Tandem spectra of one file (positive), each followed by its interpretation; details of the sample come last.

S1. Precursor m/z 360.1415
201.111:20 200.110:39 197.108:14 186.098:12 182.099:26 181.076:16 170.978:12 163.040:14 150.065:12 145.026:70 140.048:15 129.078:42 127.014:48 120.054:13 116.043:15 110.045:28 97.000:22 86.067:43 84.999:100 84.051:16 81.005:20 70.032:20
Tentative formulas, best first: C15H26N3O3S2+ (score 0.10, explains 64%). It comes off at 82 s.

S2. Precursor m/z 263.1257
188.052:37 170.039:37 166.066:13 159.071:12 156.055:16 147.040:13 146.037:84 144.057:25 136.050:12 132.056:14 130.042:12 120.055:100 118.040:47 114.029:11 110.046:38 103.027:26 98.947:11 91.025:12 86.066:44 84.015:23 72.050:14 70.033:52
Low-mass fragments fit 166.066 C12H8N+, 156.055 C9H6N3+, 120.055 C6H6N3+, 118.040 C6H4N3+. It comes off at 76 s.

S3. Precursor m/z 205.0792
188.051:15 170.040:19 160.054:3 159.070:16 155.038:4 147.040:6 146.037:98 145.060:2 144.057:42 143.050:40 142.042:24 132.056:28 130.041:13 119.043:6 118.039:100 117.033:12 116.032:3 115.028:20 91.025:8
Precursor loses NH3 to 188.051. It comes off at 33 s.

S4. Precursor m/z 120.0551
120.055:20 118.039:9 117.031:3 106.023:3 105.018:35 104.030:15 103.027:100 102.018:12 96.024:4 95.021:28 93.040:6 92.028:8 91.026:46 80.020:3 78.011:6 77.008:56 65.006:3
Precursor loses NH3 to 103.027. It comes off at 25 s.

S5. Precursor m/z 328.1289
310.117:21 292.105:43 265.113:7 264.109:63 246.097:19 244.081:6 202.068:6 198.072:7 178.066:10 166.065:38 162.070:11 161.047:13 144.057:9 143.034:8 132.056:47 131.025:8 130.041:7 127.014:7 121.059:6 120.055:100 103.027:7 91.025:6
Precursor loses H2O to 310.117. Low-mass fragments fit 120.055 C6H6N3+. It comes off at 28 s.

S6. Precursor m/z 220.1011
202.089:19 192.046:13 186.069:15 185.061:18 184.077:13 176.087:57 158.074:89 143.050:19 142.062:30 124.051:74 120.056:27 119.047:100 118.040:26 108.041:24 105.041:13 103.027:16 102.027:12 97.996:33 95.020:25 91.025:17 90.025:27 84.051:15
Precursor loses H2O to 202.089. It comes off at 43 s.

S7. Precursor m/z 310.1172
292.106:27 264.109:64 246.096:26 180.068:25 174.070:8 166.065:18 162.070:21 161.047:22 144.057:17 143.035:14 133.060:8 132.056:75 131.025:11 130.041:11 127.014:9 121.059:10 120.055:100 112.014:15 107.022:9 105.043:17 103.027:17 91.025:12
Precursor loses H2O to 292.106. Low-mass fragments fit 120.055 C6H6N3+. Tentative formulas, best first: C10H21N3O6P+ (score 0.31, explains 85%); C15H17N3NaO3+ (score 0.09, explains 85%). It comes off at 37 s.

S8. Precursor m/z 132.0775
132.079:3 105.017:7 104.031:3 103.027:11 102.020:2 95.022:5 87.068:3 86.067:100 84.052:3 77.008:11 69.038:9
Ion C4H10N3O2+, likely [M+H]+ of C4H9N3O2; structure open. Much of the strong signal is not assigned to this ion. It comes off at 26 s.

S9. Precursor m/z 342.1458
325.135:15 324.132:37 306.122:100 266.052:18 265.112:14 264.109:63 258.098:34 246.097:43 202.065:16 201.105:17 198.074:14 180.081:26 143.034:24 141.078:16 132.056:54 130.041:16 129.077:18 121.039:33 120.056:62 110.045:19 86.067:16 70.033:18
Probably not a sample metabolite as such: calcium adduct ion, CaC12H27N2O5Na+. (p = 0.51). It comes off at 107 s.

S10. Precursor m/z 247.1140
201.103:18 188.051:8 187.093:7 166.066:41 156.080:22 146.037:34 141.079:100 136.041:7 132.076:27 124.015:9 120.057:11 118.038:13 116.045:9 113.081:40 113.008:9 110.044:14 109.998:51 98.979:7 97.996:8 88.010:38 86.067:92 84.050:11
Unassigned. It comes off at 45 s.

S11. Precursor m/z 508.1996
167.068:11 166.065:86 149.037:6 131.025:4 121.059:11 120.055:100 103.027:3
Low-mass fragments fit 120.055 C6H6N3+. Tentative formulas, best first: C24H31N5NaO4S+ (score 0.21, explains 100%). It comes off at 32 s.

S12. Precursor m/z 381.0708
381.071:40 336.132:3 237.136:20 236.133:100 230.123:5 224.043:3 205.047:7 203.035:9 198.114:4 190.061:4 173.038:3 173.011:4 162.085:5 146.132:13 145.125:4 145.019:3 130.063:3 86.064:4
Reads as inorganic or metal-containing ion. A better scan would help confirm this. (p = 0.78). It comes off at 19 s.

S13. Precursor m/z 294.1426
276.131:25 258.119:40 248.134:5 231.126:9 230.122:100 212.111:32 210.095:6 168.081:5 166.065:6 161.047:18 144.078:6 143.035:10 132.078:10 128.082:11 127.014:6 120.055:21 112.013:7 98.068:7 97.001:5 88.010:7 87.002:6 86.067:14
Precursor loses H2O to 276.131. Low-mass fragments fit 120.055 C6H6N3+. It comes off at 24 s.

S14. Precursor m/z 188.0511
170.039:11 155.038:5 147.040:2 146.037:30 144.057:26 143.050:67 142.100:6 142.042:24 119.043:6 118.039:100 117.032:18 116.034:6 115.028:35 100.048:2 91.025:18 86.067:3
Precursor loses H2O to 170.039. It comes off at 31 s.

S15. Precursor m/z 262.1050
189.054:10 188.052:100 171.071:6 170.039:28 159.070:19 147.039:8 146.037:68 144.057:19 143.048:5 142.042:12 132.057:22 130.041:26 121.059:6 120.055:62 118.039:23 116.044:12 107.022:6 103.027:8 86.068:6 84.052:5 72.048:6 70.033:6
Best ion formula, uncertain: C10H12N7O2+. A better scan would help confirm this. It comes off at 105 s.

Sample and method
Source: Cortinarius collinitus
Acquired on: impact HD
Material: mushroom fruiting body tissue
Extract: methanol
Setting: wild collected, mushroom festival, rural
Study: Mount Pisgah Mushrooms 2019 Samples
